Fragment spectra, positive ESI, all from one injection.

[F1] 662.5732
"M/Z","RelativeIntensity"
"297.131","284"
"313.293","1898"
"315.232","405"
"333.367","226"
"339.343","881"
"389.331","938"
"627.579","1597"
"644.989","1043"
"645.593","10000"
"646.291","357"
Composition C41H76NO5+; not identified further. A better scan would help confirm this. Much of the strong signal is not assigned to this ion. It comes off at 1401 s.

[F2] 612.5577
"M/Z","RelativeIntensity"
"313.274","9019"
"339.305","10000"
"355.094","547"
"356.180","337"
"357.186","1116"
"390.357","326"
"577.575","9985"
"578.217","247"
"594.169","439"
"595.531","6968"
Composition C37H74NO5+; not identified further. A better scan would help confirm this. Much of the strong signal is not assigned to this ion. It comes off at 1413 s.

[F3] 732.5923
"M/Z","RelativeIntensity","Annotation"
"95.085","575","C7H11+"
"97.101","559","C7H13+"
"99.117","794","C7H15+"
"109.101","508","C8H13+"
"111.117","439","C8H15+"
"184.074","4004","C5H15NO4P+"
"265.254","964","C18H33O+"
"308.296","1829","C20H38NO+"
"323.294","481",""
"339.291","2705","C21H39O3+"
"340.294","4519",""
"341.297","2502",""
"393.302","682","C24H41O4+"
"591.573","10000","C39H75O3+ (C2H8NO4P lost)"
Tentative composition C41H83NO7P+. It comes off at 1409 s.

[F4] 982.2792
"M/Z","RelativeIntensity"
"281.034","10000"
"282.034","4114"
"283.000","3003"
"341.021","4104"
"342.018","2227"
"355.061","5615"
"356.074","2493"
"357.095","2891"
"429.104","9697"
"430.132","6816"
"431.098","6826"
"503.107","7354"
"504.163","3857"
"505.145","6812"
Likely siloxane background ion. A better scan would help confirm this. It comes off at 1491 s.

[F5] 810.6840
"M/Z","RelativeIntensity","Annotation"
"184.034","413",""
"630.009","316",""
"630.691","1191","C44H88N+ (C4H4O8 lost)"
"648.526","473",""
"669.621","10000","C45H81O3+ (C3H11NO5 lost)"
"750.786","461",""
"751.636","1068","C45H85NO7+•"
"752.574","967",""
"780.298","531",""
"781.219","288",""
"792.628","4285",""
Tentative composition C48H92NO8+. It comes off at 1440 s.

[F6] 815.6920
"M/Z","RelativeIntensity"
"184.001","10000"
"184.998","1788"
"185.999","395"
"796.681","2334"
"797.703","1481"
Tentative composition C47H94N2O6P+. The selected precursor is its M+2 isotope peak. It comes off at 1411 s.

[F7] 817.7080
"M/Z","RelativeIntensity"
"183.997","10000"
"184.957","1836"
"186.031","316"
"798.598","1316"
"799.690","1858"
Tentative composition C47H96N2O6P+. The selected precursor is its M+2 isotope peak. It comes off at 1482 s.

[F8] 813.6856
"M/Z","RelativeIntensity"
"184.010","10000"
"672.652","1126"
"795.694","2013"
Tentative composition C47H94N2O6P+. A better scan would help confirm this. It comes off at 1402 s.

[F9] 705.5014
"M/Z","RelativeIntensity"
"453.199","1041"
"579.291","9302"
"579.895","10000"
Tentative composition C45H70O4P+. A better scan would help confirm this. Much of the strong signal is not assigned to this ion. It comes off at 1450 s.

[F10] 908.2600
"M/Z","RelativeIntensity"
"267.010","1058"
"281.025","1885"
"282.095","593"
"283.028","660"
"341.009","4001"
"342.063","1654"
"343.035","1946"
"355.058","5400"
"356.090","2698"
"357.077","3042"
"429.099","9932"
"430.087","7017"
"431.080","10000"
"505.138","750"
Likely siloxane background ion. A better scan would help confirm this. It comes off at 1461 s.

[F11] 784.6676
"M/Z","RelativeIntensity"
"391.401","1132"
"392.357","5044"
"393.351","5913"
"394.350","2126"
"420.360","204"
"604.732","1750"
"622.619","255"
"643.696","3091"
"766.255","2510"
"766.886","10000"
Tentative composition C46H90NO8+. Much of the strong signal is not assigned to this ion. It comes off at 1432 s.

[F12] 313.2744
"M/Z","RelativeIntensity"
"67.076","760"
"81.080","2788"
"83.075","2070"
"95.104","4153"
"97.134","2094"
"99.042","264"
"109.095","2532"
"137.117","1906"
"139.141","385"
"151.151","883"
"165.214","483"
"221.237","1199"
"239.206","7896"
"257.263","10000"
Tentative composition C19H37O3+. A better scan would help confirm this. Much of the strong signal is not assigned to this ion. It comes off at 1471 s.

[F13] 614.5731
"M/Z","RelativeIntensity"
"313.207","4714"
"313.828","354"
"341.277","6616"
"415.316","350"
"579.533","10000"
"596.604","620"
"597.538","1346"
Tentative composition C37H76NO5+. It comes off at 1470 s.

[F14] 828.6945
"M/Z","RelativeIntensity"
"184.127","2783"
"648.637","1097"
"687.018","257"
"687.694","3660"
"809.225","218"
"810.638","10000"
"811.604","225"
Tentative composition C48H94NO9+. Much of the strong signal is not assigned to this ion. It comes off at 1468 s.

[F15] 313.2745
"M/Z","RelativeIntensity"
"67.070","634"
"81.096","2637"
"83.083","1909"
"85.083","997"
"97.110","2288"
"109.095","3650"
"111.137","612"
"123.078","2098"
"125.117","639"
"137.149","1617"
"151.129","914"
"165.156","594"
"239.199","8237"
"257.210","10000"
Tentative composition C19H37O3+. A better scan would help confirm this. It comes off at 1413 s.

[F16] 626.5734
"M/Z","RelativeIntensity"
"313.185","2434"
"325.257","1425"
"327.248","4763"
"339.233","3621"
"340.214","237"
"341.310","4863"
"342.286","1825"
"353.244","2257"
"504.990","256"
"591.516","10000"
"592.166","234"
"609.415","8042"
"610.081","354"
Tentative composition C38H76NO5+. It comes off at 1445 s.

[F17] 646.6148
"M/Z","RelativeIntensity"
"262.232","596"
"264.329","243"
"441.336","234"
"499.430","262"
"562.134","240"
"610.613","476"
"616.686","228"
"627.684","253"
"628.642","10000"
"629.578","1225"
Tentative composition C42H80NO3+. A better scan would help confirm this. Much of the strong signal is not assigned to this ion. It comes off at 1437 s.

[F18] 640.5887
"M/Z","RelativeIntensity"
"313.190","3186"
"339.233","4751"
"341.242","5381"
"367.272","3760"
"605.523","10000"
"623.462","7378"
Tentative composition C39H78NO5+. Much of the strong signal is not assigned to this ion. It comes off at 1471 s.

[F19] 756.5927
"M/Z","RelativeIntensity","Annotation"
"294.335","244",""
"364.241","5552",""
"365.297","3511",""
"367.278","750",""
"390.262","2467",""
"392.249","10000","C23H37O3P+•"
"393.271","2546",""
"418.383","880",""
"615.609","614","C42H79O2+ (CH4NO5P lost)"
"738.599","2496",""
Composition C43H83NO7P+; not identified further. Likely class: Glycerophospholipids. A better scan would help confirm this. It comes off at 1410 s.

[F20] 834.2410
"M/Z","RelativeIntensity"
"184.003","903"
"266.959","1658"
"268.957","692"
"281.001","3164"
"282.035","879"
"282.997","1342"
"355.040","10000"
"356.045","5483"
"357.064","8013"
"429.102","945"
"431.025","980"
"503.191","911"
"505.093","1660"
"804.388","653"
Likely siloxane background ion. A better scan would help confirm this. It comes off at 1439 s.

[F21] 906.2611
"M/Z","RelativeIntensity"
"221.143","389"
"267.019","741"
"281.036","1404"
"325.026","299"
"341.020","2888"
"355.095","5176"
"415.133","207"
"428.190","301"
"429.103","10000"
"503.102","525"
Likely siloxane background ion. A better scan would help confirm this. It comes off at 1461 s.

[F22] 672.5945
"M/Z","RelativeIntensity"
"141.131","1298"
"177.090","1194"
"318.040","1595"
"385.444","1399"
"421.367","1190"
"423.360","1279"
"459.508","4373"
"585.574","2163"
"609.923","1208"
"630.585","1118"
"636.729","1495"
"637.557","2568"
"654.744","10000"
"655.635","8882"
Tentative composition C43H78NO4+. A better scan would help confirm this. Much of the strong signal is not assigned to this ion. It comes off at 1456 s.

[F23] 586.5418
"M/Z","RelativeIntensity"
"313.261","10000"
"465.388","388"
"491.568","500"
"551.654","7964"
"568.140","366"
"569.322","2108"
Tentative composition C35H72NO5+. Much of the strong signal is not assigned to this ion. It comes off at 1412 s.

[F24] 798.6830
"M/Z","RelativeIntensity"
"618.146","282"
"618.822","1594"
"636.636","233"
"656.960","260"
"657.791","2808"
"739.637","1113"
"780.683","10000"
Tentative composition C47H92NO8+. It comes off at 1460 s.

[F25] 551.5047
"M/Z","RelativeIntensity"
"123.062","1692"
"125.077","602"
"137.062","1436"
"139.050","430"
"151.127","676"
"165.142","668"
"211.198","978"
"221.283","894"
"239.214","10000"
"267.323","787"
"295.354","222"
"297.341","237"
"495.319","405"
Composition C35H67O4+; not identified further. A better scan would help confirm this. Much of the strong signal is not assigned to this ion. It comes off at 1414 s.

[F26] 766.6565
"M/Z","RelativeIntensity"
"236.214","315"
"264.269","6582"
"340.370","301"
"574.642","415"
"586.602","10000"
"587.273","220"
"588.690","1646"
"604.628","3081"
Composition C46H88NO7+; not identified further. A better scan would help confirm this. It comes off at 1435 s.

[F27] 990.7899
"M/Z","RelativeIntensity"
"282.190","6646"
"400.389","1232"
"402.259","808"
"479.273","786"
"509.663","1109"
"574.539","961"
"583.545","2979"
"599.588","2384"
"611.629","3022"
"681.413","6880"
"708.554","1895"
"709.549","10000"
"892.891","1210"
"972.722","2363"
Tentative composition C59H109NO8P+. A better scan would help confirm this. It comes off at 1455 s.

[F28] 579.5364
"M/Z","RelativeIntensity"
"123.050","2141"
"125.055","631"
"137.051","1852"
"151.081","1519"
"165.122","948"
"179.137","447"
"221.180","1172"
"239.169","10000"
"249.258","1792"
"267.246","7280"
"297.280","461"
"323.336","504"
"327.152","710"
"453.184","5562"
Composition C37H71O4+; not identified further. A better scan would help confirm this. Much of the strong signal is not assigned to this ion. It comes off at 1469 s.

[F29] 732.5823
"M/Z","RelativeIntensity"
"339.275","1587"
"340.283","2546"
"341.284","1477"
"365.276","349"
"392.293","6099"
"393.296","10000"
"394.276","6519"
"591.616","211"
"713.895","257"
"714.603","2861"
Tentative composition C41H81NO7P+. The selected precursor is its M+2 isotope peak. It comes off at 1400 s.

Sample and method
Source: Homo sapiens
Mass spectrometer: LTQ Orbitrap Velos
Study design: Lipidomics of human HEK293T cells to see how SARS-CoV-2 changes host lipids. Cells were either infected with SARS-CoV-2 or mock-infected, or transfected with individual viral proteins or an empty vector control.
Treatment: mock infection
Strain: HEK293T-ACE2
Material: cells
Project: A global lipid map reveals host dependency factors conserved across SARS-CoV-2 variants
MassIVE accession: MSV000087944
